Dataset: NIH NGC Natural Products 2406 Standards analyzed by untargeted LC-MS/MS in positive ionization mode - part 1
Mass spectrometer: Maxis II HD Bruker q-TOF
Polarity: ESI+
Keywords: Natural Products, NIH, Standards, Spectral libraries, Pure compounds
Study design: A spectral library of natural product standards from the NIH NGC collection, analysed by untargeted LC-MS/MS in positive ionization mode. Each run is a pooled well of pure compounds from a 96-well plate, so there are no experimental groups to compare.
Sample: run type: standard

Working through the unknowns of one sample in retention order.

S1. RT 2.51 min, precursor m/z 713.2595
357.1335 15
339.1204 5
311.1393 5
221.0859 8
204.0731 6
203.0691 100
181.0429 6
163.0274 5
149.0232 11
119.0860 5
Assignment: Likely formula C20H20O6 ([2M+H]+, ion C40H41O12+). Another ion of the same compound would help confirm this. Estimated probability 0.83.
Peaks:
119.0860 C9H11+
149.0232 C8H5O3+
203.0691 C12H11O3+
357.1335 C20H21O6+

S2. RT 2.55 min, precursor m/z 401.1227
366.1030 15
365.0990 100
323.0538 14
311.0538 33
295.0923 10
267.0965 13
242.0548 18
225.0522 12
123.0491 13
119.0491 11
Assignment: Ion formula probably C21H21O8+. Estimated probability 0.55.
Peaks:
119.0491 C8H7O+
225.0522 C14H9O3+
311.0538 C17H11O6+ loss of C4H10O2
323.0538 C18H11O6+ loss of C3H10O2
365.0990 C21H17O6+ loss of 2 H2O

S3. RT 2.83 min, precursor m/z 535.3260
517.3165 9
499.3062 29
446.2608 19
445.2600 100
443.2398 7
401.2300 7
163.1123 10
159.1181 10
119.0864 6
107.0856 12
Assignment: Ion formula probably C30H47O8+. Estimated probability 0.77.
Peaks:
107.0856 C8H11+
119.0864 C9H11+
159.1181 C12H15+
163.1123 C11H15O+
401.2300 C24H33O5+
445.2600 C26H37O6+ loss of C4H10O2
499.3062 C30H43O6+ loss of 2 H2O
517.3165 C30H45O7+ loss of H2O

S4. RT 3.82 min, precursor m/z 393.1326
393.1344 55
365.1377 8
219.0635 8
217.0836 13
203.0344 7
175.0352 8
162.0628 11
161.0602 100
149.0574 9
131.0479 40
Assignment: [M+Na]+ of C21H22O6; best candidate, uncertain: COc1ccc(CC2C(=O)OCC2Cc2ccc3c(c2)OCO3)cc1OC. Estimated probability 0.57.
Peaks:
149.0574 C7H10NaO2+
161.0602 C10H9O2+
175.0352 C8H8NaO3+
203.0344 C11H7O4+
365.1377 C20H22NaO5+ loss of CO
393.1344 precursor
Chance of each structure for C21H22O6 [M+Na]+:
COc1ccc(CC2C(=O)OCC2Cc2ccc3c(c2)OCO3)cc1OC, p=0.57
not listed, p=0.43

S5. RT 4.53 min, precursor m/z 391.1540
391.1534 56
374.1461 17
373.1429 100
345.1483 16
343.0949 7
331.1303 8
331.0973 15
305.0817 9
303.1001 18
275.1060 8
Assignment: Tentatively Mesuagin, CC(C)C(=O)c1c2c(c3oc(=O)cc(-c4ccccc4)c3c1O)C=CC(C)(C)O2 or a related isomer (C24H22O5, [M+H]+). Class: Neoflavonoids. Estimated probability 0.51.
Peaks:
275.1060 C19H15O2+
303.1001 C20H15O3+ loss of C4H8O2
305.0817 C19H13O4+ loss of C5H10O
331.0973 C21H15O4+ loss of C3H8O
331.1303 C22H19O3+ loss of C2H4O2
343.0949 C22H15O4+ loss of C2H8O
345.1483 C23H21O3+ loss of CH2O2
373.1429 C24H21O4+ loss of H2O
391.1534 precursor

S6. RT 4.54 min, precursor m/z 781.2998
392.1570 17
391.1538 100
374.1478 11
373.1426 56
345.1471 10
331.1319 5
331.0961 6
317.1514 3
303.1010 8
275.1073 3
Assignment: Ion formula probably C48H45O10+. Another ion of the same compound would help confirm this. Estimated probability 0.68.
Peaks:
303.1010 C20H15O3+
331.0961 C21H15O4+
331.1319 C22H19O3+
345.1471 C23H21O3+
373.1426 C24H21O4+
391.1538 C24H23O5+
